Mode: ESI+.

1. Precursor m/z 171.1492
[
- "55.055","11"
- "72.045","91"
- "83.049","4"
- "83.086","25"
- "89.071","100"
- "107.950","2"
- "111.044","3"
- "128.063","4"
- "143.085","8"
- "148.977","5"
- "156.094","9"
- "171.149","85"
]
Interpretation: Likely formula C9H18N2O ([M+H]+, ion C9H19N2O+). tR 3.9 min.
Peak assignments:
- m/z 171.149 C9H19N2O+ (precursor)
- m/z 89.071 C3H9N2O+ (C6H10 lost)
- m/z 83.086 C6H11+ (C3H8N2O lost)
- m/z 72.045 C3H6NO+ (C6H13N lost)
- m/z 55.055 C4H7+ (C5H12N2O lost)
Candidates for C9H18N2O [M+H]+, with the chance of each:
- 3-Cyclohexyl-1,1-dimethylurea, CN(C)C(=O)NC1CCCCC1 (0.23)
- something else (0.77)

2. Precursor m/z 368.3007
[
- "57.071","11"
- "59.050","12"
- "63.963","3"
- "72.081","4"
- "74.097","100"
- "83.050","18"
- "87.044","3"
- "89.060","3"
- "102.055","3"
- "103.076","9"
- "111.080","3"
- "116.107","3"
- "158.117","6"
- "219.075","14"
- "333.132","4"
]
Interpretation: Fragments with one fitting formula: 103.076 C5H11O2+, 74.097 C4H12N+. tR 4.0 min.

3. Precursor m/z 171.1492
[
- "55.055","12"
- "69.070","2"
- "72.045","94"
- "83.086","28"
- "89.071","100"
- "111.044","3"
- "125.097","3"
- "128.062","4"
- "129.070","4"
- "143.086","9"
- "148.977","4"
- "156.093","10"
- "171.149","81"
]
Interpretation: Likely formula C9H18N2O ([M+H]+, ion C9H19N2O+). tR 4.0 min.
Peak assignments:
- m/z 171.149 C9H19N2O+ (precursor)
- m/z 89.071 C3H9N2O+ (C6H10 lost)
- m/z 83.086 C6H11+ (C3H8N2O lost)
- m/z 72.045 C3H6NO+ (C6H13N lost)
- m/z 55.055 C4H7+ (C5H12N2O lost)
Candidates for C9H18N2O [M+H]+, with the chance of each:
- 3-Cyclohexyl-1,1-dimethylurea, CN(C)C(=O)NC1CCCCC1 (0.23)
- something else (0.77)

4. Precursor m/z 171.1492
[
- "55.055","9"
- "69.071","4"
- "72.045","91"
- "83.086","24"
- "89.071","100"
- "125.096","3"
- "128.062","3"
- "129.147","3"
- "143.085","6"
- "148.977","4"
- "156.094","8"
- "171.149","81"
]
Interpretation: Likely formula C9H18N2O ([M+H]+, ion C9H19N2O+). tR 4.1 min.
Peak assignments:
- m/z 171.149 C9H19N2O+ (precursor)
- m/z 89.071 C3H9N2O+ (C6H10 lost)
- m/z 83.086 C6H11+ (C3H8N2O lost)
- m/z 72.045 C3H6NO+ (C6H13N lost)
- m/z 55.055 C4H7+ (C5H12N2O lost)
Candidates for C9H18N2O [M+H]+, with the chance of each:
- 3-Cyclohexyl-1,1-dimethylurea, CN(C)C(=O)NC1CCCCC1 (0.24)
- something else (0.76)

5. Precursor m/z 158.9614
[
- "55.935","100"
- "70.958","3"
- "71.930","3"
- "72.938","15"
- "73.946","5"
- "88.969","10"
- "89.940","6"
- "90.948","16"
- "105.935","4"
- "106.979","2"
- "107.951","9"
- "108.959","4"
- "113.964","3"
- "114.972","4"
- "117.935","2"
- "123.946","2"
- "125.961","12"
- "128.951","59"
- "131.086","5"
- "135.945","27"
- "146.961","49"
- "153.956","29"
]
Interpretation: Likely inorganic or metal-containing ion. tR 4.2 min.

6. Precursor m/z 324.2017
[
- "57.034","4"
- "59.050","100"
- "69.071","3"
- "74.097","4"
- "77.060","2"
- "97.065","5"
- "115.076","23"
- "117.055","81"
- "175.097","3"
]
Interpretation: Likely formula C14H26O7 ([M+NH4]+, ion C14H30NO7+). tR 4.2 min.
Peak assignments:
- m/z 117.055 C5H9O3+
- m/z 115.076 C6H11O2+
- m/z 97.065 C6H9O+
- m/z 59.050 C3H7O+

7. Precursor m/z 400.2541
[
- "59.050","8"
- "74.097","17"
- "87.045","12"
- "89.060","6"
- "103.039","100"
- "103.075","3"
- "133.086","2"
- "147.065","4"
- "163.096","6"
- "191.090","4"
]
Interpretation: Likely formula C17H34O9 ([M+NH4]+, ion C17H38NO9+). tR 4.2 min.
Peak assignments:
- m/z 163.096 C7H15O4+
- m/z 103.039 C4H7O3+
- m/z 89.060 C4H9O2+
- m/z 87.045 C4H7O2+
- m/z 59.050 C3H7O+
Candidates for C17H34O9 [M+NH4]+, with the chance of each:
- CC(C)(C)OC(=O)COCCOCCOCCOCCOCCOCO (in silico) (0.17)
- something else (0.83)

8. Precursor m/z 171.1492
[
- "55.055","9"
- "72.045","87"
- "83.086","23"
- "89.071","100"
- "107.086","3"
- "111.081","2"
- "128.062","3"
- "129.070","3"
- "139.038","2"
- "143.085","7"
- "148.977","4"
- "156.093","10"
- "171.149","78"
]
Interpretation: Likely formula C9H18N2O ([M+H]+, ion C9H19N2O+). tR 4.2 min.
Peak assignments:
- m/z 171.149 C9H19N2O+ (precursor)
- m/z 89.071 C3H9N2O+ (C6H10 lost)
- m/z 83.086 C6H11+ (C3H8N2O lost)
- m/z 72.045 C3H6NO+ (C6H13N lost)
- m/z 55.055 C4H7+ (C5H12N2O lost)
Candidates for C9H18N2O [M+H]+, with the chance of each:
- 3-Cyclohexyl-1,1-dimethylurea, CN(C)C(=O)NC1CCCCC1 (0.24)
- something else (0.76)

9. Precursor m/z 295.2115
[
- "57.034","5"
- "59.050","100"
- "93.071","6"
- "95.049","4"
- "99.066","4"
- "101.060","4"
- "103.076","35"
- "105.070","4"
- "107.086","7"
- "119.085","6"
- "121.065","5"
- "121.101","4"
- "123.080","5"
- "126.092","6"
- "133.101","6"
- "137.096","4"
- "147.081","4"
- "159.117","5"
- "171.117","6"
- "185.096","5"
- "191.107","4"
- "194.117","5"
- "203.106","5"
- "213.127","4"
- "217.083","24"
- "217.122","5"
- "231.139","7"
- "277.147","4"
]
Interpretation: Likely formula C14H30O6 ([M+H]+, ion C14H31O6+). tR 4.2 min.
Peak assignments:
- m/z 159.117 C12H15+ (C2H16O6 lost)
- m/z 147.081 C10H11O+ (C4H20O5 lost)
- m/z 133.101 C10H13+ (C4H18O6 lost)
- m/z 123.080 C8H11O+ (C6H20O5 lost)
- m/z 121.065 C8H9O+ (C6H22O5 lost)
- m/z 119.085 C9H11+ (C5H20O6 lost)
- m/z 107.086 C8H11+ (C6H20O6 lost)
- m/z 105.070 C8H9+ (C6H22O6 lost)
- m/z 103.076 C5H11O2+ (C9H20O4 lost)
- m/z 101.060 C5H9O2+ (C9H22O4 lost)
- m/z 93.071 C7H9+
- m/z 59.050 C3H7O+
- m/z 57.034 C3H5O+

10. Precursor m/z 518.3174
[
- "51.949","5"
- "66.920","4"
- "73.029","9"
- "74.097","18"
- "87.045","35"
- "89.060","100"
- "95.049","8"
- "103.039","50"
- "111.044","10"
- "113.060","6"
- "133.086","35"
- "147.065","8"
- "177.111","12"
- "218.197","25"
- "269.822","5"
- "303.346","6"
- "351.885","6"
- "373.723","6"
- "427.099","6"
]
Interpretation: Likely formula C22H44O12 ([M+NH4]+, ion C22H48NO12+). tR 4.3 min.
Peak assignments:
- m/z 177.111 C8H17O4+
- m/z 147.065 C6H11O4+
- m/z 133.086 C6H13O3+
- m/z 113.060 C6H9O2+
- m/z 111.044 C6H7O2+
- m/z 103.039 C4H7O3+
- m/z 95.049 C6H7O+
- m/z 89.060 C4H9O2+
- m/z 87.045 C4H7O2+
- m/z 73.029 C3H5O2+
Candidates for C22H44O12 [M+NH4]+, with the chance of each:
- CCOC(=O)COCCOCCOCCOCCOCCOCCOCCOCCOCCO (in silico) (0.20)
- COC(=O)CCOCCOCCOCCOCCOCCOCCOCCOCCOCCO (0.03)
- something else (0.77)

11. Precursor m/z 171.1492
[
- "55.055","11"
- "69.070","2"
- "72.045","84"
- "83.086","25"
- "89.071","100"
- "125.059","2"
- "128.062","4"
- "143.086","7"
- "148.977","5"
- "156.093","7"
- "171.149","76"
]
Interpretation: Likely formula C9H18N2O ([M+H]+, ion C9H19N2O+). tR 4.3 min.
Peak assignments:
- m/z 171.149 C9H19N2O+ (precursor)
- m/z 89.071 C3H9N2O+ (C6H10 lost)
- m/z 83.086 C6H11+ (C3H8N2O lost)
- m/z 72.045 C3H6NO+ (C6H13N lost)
- m/z 55.055 C4H7+ (C5H12N2O lost)
Candidates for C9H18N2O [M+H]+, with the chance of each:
- 3-Cyclohexyl-1,1-dimethylurea, CN(C)C(=O)NC1CCCCC1 (0.24)
- something else (0.76)

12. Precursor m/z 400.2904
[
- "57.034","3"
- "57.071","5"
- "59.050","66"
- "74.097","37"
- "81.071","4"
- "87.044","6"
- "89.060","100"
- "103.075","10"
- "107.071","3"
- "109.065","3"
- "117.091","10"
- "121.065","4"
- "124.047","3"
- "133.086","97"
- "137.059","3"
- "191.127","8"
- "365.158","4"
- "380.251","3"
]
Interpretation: Ion formula probably C18H42NO8+. tR 4.5 min.
Peak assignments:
- m/z 191.127 C9H19O4+
- m/z 133.086 C6H13O3+
- m/z 121.065 C8H9O+
- m/z 117.091 C6H13O2+
- m/z 103.075 C5H11O2+
- m/z 89.060 C4H9O2+
- m/z 87.044 C4H7O2+
- m/z 59.050 C3H7O+
- m/z 57.071 C4H9+

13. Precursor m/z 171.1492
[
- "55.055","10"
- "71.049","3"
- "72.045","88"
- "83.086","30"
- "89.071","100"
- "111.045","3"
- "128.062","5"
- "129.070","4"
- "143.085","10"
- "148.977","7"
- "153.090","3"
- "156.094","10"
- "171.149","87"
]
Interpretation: Likely formula C9H18N2O ([M+H]+, ion C9H19N2O+). tR 4.5 min.
Peak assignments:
- m/z 171.149 C9H19N2O+ (precursor)
- m/z 89.071 C3H9N2O+ (C6H10 lost)
- m/z 83.086 C6H11+ (C3H8N2O lost)
- m/z 72.045 C3H6NO+ (C6H13N lost)
- m/z 55.055 C4H7+ (C5H12N2O lost)
Candidates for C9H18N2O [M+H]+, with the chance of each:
- 3-Cyclohexyl-1,1-dimethylurea, CN(C)C(=O)NC1CCCCC1 (0.23)
- something else (0.77)

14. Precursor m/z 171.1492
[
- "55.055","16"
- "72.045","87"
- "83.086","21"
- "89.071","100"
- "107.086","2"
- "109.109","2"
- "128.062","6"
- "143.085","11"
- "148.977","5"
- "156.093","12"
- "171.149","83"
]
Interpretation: Likely formula C9H18N2O ([M+H]+, ion C9H19N2O+). tR 4.6 min.
Peak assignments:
- m/z 171.149 C9H19N2O+ (precursor)
- m/z 89.071 C3H9N2O+ (C6H10 lost)
- m/z 83.086 C6H11+ (C3H8N2O lost)
- m/z 72.045 C3H6NO+ (C6H13N lost)
- m/z 55.055 C4H7+ (C5H12N2O lost)
Candidates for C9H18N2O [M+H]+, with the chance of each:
- 3-Cyclohexyl-1,1-dimethylurea, CN(C)C(=O)NC1CCCCC1 (0.23)
- something else (0.77)

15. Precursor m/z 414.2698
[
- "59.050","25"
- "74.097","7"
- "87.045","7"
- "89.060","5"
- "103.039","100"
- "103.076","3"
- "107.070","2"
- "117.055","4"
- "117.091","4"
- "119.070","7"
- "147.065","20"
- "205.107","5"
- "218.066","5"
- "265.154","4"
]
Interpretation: [M+NH4]+ of C18H36O9; best candidate, uncertain: CC(C)(C)OC(=O)COCCOCCOCCOCCOCCOCCO. Likely class: Carboxylic acids and derivatives. tR 4.7 min.
Peak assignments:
- m/z 218.066 C8H12NO6+ (C10H28O3 lost)
- m/z 205.107 C9H17O5+
- m/z 147.065 C6H11O4+
- m/z 119.070 C5H11O3+
- m/z 117.055 C5H9O3+
- m/z 103.039 C4H7O3+
- m/z 89.060 C4H9O2+
- m/z 87.045 C4H7O2+
- m/z 59.050 C3H7O+
Candidates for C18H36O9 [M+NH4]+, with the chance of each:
- CC(C)(C)OC(=O)COCCOCCOCCOCCOCCOCCO (0.52)
- CCCCOC(=O)COCCOCCOCCOCCOCCOCCO (0.06)
- something else (0.42)

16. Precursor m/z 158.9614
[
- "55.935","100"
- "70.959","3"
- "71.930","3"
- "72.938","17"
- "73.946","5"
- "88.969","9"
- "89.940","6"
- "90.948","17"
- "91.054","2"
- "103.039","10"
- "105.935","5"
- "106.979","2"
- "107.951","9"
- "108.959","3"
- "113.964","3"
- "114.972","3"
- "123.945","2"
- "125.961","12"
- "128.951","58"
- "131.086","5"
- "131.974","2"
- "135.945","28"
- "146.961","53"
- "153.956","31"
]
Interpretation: Likely inorganic or metal-containing ion. tR 4.8 min.

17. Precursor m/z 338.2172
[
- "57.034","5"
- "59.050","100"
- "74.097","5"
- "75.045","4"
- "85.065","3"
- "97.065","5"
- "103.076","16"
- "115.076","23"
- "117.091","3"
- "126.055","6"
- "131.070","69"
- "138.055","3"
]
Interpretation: Ion formula probably C15H32NO7+. tR 4.8 min.
Peak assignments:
- m/z 131.070 C6H11O3+
- m/z 115.076 C6H11O2+
- m/z 103.076 C5H11O2+
- m/z 97.065 C6H9O+
- m/z 59.050 C3H7O+
- m/z 57.034 C3H5O+

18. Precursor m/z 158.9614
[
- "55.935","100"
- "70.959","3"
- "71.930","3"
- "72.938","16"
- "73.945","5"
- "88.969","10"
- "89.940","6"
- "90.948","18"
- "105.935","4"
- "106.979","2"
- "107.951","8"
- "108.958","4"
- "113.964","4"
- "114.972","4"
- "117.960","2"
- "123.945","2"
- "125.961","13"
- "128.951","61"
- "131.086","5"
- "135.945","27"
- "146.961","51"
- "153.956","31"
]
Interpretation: Likely inorganic or metal-containing ion. tR 4.9 min.

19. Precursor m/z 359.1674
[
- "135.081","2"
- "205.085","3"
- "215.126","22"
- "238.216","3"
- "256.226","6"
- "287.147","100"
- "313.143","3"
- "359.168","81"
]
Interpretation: Likely formula C15H28O8 ([M+Na]+, ion C15H28NaO8+). Likely class: Carboxylic acids and derivatives. A better scan would help confirm this. tR 4.9 min.
Peak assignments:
- m/z 359.168 C15H28NaO8+ (precursor)
- m/z 287.147 C12H24NaO6+ (C3H4O2 lost)
- m/z 215.126 C9H20NaO4+ (C6H8O4 lost)
Candidates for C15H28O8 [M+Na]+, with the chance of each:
- C=COCCOCCOCCOCCOCCOCCC(=O)O (0.11)
- something else (0.89)

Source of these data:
Source given for the study: environmental samples
Mass spectrometer: Q Exactive HF
Preparation in this study: Solid phase extraction of river water on C18, HLB or PPL cartridges; analysis by LC-MS/MS on a Q Exactive HF.
Material: river water dissolved organic matter
Extract: PPL solid phase extraction
Project: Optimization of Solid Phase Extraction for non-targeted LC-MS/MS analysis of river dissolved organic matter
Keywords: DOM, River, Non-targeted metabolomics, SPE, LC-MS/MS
